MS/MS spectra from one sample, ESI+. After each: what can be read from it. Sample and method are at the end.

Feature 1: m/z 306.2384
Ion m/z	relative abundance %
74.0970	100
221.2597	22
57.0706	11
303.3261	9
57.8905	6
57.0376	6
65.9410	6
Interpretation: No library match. Candidate ion formulas, none certain: C14H32N3O4+ 0.11. By mass alone: 74.0970 C4H12N+. Elutes at 123 s.

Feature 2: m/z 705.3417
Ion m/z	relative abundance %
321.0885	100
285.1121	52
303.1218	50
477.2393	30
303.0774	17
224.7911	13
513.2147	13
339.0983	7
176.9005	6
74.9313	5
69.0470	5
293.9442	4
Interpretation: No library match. Candidate ion formulas, none certain: C36H53N2O10S+ 0.14. Elutes at 131 s.

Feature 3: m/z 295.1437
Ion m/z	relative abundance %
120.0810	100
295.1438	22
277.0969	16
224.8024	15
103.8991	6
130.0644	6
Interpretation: Ion C18H19N2O2+, likely [M+H]+ of C18H18N2O2; structure open. Estimated probability 0.83. Elutes at 201 s.
Assigned peaks: 295.1438 C18H19N2O2+ precursor; 130.0644 C9H8N+; 120.0810 C8H10N+

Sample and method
Organism or sample type: Bacillus subtilis
Acquired on: Q Exactive HF
Preparation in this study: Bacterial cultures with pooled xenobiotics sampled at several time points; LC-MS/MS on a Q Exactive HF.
Method: Q Exactive HF
Time: time point 1
Title: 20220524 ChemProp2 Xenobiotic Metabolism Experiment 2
